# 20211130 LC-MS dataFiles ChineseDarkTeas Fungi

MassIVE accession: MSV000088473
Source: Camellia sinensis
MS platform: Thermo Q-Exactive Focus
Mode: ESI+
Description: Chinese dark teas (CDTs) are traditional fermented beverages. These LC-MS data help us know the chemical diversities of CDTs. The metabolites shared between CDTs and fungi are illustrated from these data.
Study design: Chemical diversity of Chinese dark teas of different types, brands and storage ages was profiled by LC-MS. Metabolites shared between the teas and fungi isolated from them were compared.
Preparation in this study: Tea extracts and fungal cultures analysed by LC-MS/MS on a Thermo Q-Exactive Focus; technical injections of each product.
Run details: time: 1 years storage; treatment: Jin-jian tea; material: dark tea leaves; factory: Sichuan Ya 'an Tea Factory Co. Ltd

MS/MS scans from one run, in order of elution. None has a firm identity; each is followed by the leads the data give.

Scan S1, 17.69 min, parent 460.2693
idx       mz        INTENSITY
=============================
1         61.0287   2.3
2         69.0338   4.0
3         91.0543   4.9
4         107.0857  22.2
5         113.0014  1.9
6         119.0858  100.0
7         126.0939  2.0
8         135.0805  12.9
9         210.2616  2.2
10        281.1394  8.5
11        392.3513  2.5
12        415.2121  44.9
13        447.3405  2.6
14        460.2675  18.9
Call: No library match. Ranked ion formulas (unconfirmed): C26H38NO6+ 0.82. Assuming C26H38NO6+: fragments: 415.2121 C24H31O6+, 281.1394 C15H21O5+, 135.0805 C9H11O+, 119.0858 C9H11+, 107.0857 C8H11+, 91.0543 C7H7+. Losses from the precursor: C2H7N to 415.2121.

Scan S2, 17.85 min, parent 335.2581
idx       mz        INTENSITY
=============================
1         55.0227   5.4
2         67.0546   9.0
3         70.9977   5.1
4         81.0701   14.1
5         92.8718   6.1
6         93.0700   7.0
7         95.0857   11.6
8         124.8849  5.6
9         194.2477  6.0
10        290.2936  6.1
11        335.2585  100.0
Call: Ion formula probably C21H35O3+. Estimated probability 0.74.
Candidates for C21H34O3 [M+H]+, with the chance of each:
- CC(O)C1(O)CCC2C3=C(CCC21C)C1(C)CCC(O)CC1CC3 (0.09)
- CC(O)C1(O)CCC2C3CC=C4CC(O)CCC4(C)C3CCC21C (0.03)
- none of these (0.88)
Peak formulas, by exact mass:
- 67.0546 C5H7+
- 81.0701 C6H9+
- 93.0700 C7H9+
- 95.0857 C7H11+
- 335.2585 precursor

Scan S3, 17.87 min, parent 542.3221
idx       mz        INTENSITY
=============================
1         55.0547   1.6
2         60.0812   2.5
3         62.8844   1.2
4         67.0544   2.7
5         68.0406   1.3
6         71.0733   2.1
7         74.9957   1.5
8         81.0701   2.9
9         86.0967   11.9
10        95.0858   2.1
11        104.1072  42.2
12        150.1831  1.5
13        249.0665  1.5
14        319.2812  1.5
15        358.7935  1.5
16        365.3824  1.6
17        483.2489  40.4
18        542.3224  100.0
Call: Likely formula C26H50NO7P ([M+Na]+, ion C26H50NNaO7P+). Class: Glycerophospholipids. Estimated probability 0.94.
Peak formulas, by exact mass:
- 60.0812 C3H10N+
- 67.0544 C5H7+
- 81.0701 C6H9+
- 86.0967 C5H12N+
- 95.0858 C7H11+
- 104.1072 C5H14NO+
- 483.2489 C23H41NaO7P+
- 542.3224 precursor

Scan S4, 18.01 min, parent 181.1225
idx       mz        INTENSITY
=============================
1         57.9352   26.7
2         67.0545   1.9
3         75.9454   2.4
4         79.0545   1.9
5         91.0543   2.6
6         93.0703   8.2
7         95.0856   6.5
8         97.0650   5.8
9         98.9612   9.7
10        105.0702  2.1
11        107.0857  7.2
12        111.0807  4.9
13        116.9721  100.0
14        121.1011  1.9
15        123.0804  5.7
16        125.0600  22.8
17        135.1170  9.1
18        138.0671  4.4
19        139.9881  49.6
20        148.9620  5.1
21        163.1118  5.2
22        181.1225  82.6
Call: The ion is C11H17O2+. A better scan would help confirm this. Some main peaks are unassigned, so the spectrum may be mixed.

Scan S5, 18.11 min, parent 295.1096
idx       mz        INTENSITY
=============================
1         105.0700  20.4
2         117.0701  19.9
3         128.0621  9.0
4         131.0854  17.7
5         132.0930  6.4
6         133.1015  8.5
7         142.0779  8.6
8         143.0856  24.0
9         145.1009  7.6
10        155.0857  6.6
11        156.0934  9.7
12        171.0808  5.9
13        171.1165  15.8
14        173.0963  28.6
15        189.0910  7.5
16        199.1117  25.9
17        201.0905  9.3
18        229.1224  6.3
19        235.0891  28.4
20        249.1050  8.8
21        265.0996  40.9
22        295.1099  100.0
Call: Ion formula probably C16H20ClO3+. Estimated probability 0.71.
Peak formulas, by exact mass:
- 105.0700 C8H9+
- 117.0701 C9H9+
- 128.0621 C10H8+•
- 131.0854 C10H11+
- 132.0930 C10H12+•
- 133.1015 C10H13+
- 142.0779 C11H10+•
- 143.0856 C11H11+
- 145.1009 C11H13+
- 155.0857 C12H11+
- 156.0934 C12H12+•
- 171.0808 C12H11O+
- 171.1165 C13H15+
- 173.0963 C12H13O+
- 189.0910 C12H13O2+
- 199.1117 C14H15O+
- 201.0905 C13H13O2+
- 229.1224 C15H17O2+
- 235.0891 C14H16ClO+
- 249.1050 C15H18ClO+
- 265.0996 C15H18ClO2+
- 295.1099 precursor

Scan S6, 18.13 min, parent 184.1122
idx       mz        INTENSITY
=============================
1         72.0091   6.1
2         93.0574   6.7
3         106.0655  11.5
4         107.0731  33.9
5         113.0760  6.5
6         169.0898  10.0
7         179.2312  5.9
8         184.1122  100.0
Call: [M+H]+ of C13H13N; a weak lead is 4-methyl-N-phenylaniline, Cc1ccc(Nc2ccccc2)cc1 or something close to it. Class: Benzene and substituted derivatives. Estimated probability 0.52.
Peak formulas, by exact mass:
- 93.0574 C6H7N+•
- 106.0655 C7H8N+
- 107.0731 C7H9N+•
- 169.0898 C12H11N+•
- 184.1122 precursor

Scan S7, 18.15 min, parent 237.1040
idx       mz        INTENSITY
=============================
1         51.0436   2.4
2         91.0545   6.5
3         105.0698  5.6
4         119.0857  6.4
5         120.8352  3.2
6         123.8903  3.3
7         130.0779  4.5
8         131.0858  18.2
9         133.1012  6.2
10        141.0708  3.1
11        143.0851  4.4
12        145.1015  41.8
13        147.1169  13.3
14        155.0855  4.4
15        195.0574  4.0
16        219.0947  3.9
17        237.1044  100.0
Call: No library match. Ranked ion formulas (unconfirmed): C14H18ClO+ 0.65; C13H18O2P+ 0.32. Assuming C14H18ClO+: assigned ions: 219.0947 C14H16Cl+, 195.0574 C11H12ClO+, 155.0855 C12H11+, 147.1169 C11H15+, 145.1015 C11H13+, 143.0851 C11H11+, 141.0708 C11H9+, 133.1012 C10H13+, 131.0858 C10H11+, 119.0857 C9H11+, 105.0698 C8H9+, 91.0545 C7H7+.

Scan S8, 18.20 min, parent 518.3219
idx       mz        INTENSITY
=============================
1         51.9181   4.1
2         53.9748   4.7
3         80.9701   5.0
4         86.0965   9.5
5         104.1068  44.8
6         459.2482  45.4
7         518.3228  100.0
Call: Likely the lipid LPC 16:0 (C24H50NO7P, [M+Na]+). Estimated probability 0.71.
Peak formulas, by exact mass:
- 86.0965 C5H12N+
- 104.1068 C5H14NO+
- 459.2482 C21H41NaO7P+
- 518.3228 precursor

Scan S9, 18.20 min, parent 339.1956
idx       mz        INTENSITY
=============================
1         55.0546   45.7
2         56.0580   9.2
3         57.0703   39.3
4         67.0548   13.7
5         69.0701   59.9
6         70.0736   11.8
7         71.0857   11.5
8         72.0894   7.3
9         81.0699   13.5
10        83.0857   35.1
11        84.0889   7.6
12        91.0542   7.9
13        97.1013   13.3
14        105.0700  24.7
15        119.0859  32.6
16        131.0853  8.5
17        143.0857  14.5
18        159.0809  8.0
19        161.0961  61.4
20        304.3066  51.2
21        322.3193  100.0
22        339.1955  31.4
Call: The ion is C22H27O3+. Another ion of the same compound would help confirm this. Estimated probability 0.91.
Peak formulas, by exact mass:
- 55.0546 C4H7+
- 57.0703 C4H9+
- 67.0548 C5H7+
- 69.0701 C5H9+
- 71.0857 C5H11+
- 81.0699 C6H9+
- 83.0857 C6H11+
- 91.0542 C7H7+
- 97.1013 C7H13+
- 105.0700 C8H9+
- 119.0859 C9H11+
- 131.0853 C10H11+
- 143.0857 C11H11+
- 159.0809 C11H11O+
- 161.0961 C11H13O+
- 339.1955 precursor

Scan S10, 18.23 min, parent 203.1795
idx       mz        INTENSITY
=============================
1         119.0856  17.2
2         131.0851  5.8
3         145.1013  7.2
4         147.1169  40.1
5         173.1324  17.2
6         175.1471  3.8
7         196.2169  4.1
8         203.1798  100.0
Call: Tentatively 2,6-di-tert-butyl-4-methylphenol, Cc1cc(C(C)(C)C)c(O)c(C(C)(C)C)c1 (C15H24O, [M+H-H2O]+). Estimated probability 0.54.
Candidates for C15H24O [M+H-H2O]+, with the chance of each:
- 2,6-di-tert-butyl-4-methylphenol, Cc1cc(C(C)(C)C)c(O)c(C(C)(C)C)c1 (0.54)
- none of these (0.46)
Peak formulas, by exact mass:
- 119.0856 C9H11+
- 131.0851 C10H11+
- 145.1013 C11H13+
- 147.1169 C11H15+
- 173.1324 C13H17+
- 203.1798 precursor

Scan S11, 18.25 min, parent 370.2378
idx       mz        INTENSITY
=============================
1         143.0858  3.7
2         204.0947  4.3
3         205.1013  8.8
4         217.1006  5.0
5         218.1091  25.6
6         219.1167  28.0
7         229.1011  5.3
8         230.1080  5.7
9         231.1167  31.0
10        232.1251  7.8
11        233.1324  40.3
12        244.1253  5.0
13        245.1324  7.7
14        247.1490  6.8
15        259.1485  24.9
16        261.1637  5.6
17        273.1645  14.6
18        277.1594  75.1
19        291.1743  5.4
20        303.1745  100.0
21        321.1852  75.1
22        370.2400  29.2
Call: Likely formula C23H28O3 ([M+NH4]+, ion C23H32NO3+). Estimated probability 0.84.
Peak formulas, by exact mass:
- 259.1485 C20H19+
- 261.1637 C20H21+
- 273.1645 C21H21+
- 277.1594 C20H21O+
- 291.1743 C21H23O+
- 303.1745 C22H23O+
- 321.1852 C22H25O2+
- 370.2400 precursor

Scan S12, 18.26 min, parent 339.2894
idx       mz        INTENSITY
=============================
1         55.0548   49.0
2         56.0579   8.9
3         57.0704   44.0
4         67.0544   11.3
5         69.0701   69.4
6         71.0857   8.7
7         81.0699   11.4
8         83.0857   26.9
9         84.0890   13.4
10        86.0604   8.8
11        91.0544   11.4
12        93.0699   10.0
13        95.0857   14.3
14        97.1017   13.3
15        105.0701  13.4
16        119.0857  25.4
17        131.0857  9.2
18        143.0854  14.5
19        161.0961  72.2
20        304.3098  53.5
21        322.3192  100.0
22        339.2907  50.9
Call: The ion is C21H39O3+. Estimated probability 0.96.
Peak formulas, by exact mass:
- 55.0548 C4H7+
- 57.0704 C4H9+
- 67.0544 C5H7+
- 69.0701 C5H9+
- 71.0857 C5H11+
- 81.0699 C6H9+
- 83.0857 C6H11+
- 91.0544 C7H7+
- 93.0699 C7H9+
- 95.0857 C7H11+
- 97.1017 C7H13+
- 105.0701 C8H9+
- 119.0857 C9H11+
- 131.0857 C10H11+
- 143.0854 C11H11+
- 161.0961 C11H13O+
- 339.2907 precursor

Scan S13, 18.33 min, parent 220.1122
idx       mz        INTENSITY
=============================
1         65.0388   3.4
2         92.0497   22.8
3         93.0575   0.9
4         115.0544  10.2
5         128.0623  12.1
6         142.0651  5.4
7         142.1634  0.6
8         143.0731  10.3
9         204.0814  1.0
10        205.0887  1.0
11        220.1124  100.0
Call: [M+H]+ of C16H13N, probably N-phenyl-2H-naphthalen-1-imine, C1=Cc2ccccc2C(=Nc2ccccc2)C1. Class: Naphthalenes. Estimated probability 0.72.
Candidates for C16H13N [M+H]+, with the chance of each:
- N-phenyl-2H-naphthalen-1-imine, C1=Cc2ccccc2C(=Nc2ccccc2)C1 (0.72)
- N-phenyl-1H-naphthalen-2-imine, C1=Cc2ccccc2CC1=Nc1ccccc1 (0.06)
- none of these (0.22)
Peak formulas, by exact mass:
- 65.0388 C5H5+
- 92.0497 C6H6N+
- 115.0544 C9H7+
- 128.0623 C10H8+•
- 142.0651 C10H8N+
- 143.0731 C10H9N+•
- 204.0814 C15H10N+
- 220.1124 precursor

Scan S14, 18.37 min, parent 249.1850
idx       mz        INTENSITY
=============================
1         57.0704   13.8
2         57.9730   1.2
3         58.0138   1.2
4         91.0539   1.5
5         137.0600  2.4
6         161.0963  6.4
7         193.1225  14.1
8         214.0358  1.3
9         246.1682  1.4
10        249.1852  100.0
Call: [M+H]+ of C16H24O2, probably 3',5'-Bis(tert-butyl)-4'-hydroxyacetophenone, CC(=O)c1cc(C(C)(C)C)c(O)c(C(C)(C)C)c1. Estimated probability 0.73.
Candidates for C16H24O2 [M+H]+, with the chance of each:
- 3',5'-Bis(tert-butyl)-4'-hydroxyacetophenone, CC(=O)c1cc(C(C)(C)C)c(O)c(C(C)(C)C)c1 (0.73)
- 1-(3,5-ditert-butyl-2-hydroxyphenyl)ethanone, CC(=O)c1cc(C(C)(C)C)cc(C(C)(C)C)c1O (0.03)
- 7-tert-butyl-2,2,8-trimethyl-3,4-dihydrochromen-6-ol, Cc1c2c(cc(O)c1C(C)(C)C)CCC(C)(C)O2 (0.03)
- none of these (0.21)
Peak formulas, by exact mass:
- 57.0704 C4H9+
- 91.0539 C7H7+
- 137.0600 C8H9O2+
- 161.0963 C11H13O+
- 193.1225 C12H17O2+
- 249.1852 precursor

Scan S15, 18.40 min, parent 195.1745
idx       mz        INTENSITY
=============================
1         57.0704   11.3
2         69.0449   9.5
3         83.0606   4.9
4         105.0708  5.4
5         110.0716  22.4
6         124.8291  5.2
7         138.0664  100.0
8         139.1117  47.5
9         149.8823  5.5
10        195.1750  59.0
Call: Likely formula C13H22O ([M+H]+, ion C13H23O+).

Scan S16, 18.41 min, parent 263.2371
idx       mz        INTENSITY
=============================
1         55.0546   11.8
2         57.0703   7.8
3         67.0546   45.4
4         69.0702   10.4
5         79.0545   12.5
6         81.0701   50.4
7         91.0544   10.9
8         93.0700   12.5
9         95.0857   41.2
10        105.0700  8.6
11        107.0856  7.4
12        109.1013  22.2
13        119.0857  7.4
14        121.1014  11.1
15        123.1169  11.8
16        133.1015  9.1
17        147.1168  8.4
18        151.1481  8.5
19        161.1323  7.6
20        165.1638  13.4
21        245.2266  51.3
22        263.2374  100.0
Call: The ion is C18H31O+. Class: Fatty Acyls. Estimated probability 1.00.
Peak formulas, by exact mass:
- 55.0546 C4H7+
- 57.0703 C4H9+
- 67.0546 C5H7+
- 69.0702 C5H9+
- 79.0545 C6H7+
- 81.0701 C6H9+
- 91.0544 C7H7+
- 93.0700 C7H9+
- 95.0857 C7H11+
- 105.0700 C8H9+
- 107.0856 C8H11+
- 109.1013 C8H13+
- 119.0857 C9H11+
- 121.1014 C9H13+
- 123.1169 C9H15+
- 133.1015 C10H13+
- 147.1168 C11H15+
- 151.1481 C11H19+
- 161.1323 C12H17+
- 165.1638 C12H21+
- 245.2266 C18H29+
- 263.2374 precursor

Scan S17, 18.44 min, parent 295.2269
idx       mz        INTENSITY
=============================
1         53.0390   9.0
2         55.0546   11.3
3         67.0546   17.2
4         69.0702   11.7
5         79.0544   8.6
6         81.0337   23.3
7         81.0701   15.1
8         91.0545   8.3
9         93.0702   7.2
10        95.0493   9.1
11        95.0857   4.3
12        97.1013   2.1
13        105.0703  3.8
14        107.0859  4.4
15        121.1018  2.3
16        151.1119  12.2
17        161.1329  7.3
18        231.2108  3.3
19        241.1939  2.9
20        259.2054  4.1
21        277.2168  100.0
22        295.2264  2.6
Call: Likely formula C18H30O3 ([M+H]+, ion C18H31O3+). A better scan would help confirm this. Estimated probability 0.89.
Peak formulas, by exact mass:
- 53.0390 C4H5+
- 55.0546 C4H7+
- 67.0546 C5H7+
- 69.0702 C5H9+
- 79.0544 C6H7+
- 81.0337 C5H5O+
- 81.0701 C6H9+
- 91.0545 C7H7+
- 93.0702 C7H9+
- 95.0493 C6H7O+
- 95.0857 C7H11+
- 107.0859 C8H11+
- 151.1119 C10H15O+
- 161.1329 C12H17+
- 259.2054 C18H27O+
- 277.2168 C18H29O2+
- 295.2264 precursor

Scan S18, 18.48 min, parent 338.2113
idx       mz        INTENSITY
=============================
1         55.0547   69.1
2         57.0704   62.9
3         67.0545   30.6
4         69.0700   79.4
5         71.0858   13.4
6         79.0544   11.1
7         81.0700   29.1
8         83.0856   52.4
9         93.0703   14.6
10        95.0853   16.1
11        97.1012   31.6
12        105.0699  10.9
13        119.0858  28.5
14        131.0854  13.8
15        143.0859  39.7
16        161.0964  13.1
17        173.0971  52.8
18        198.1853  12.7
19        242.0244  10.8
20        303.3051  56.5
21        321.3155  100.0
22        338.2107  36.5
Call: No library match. No formula scored well. Fragments with one fitting formula: 143.0859 C11H11+, 131.0854 C10H11+, 119.0858 C9H11+, 105.0699 C8H9+, 97.1012 C7H13+, 95.0853 C7H11+, 93.0703 C7H9+, 83.0856 C6H11+, 81.0700 C6H9+, 79.0544 C6H7+, 71.0858 C5H11+, 69.0700 C5H9+, 67.0545 C5H7+, 57.0704 C4H9+, 55.0547 C4H7+.

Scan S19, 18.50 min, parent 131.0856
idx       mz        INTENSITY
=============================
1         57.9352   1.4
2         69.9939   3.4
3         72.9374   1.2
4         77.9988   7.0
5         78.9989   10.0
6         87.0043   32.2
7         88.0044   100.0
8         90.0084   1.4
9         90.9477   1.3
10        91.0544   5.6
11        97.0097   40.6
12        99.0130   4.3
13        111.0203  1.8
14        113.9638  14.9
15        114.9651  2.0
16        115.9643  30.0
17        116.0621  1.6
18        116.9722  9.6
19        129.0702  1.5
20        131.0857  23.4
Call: Ion formula probably C10H11+. Some main peaks are unassigned, so the spectrum may be mixed.

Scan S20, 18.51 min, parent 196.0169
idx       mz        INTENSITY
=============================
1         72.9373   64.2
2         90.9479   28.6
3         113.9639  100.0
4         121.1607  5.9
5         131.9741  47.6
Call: Reads as inorganic or metal-containing ion. Estimated probability 0.80.

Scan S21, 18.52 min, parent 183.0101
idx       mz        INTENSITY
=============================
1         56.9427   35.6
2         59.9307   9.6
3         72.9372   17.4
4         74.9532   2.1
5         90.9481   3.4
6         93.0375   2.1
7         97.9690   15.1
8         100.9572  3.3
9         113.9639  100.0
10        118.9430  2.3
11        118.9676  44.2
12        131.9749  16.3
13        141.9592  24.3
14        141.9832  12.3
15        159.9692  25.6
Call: Reads as inorganic or metal-containing ion. Estimated probability 0.80.

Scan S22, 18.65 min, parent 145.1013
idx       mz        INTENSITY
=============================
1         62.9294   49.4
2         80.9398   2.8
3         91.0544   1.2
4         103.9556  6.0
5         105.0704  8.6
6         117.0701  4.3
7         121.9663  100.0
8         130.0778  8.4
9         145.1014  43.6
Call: The ion is C11H13+. May be an in-source fragment. Some main peaks are unassigned, so the spectrum may be mixed.
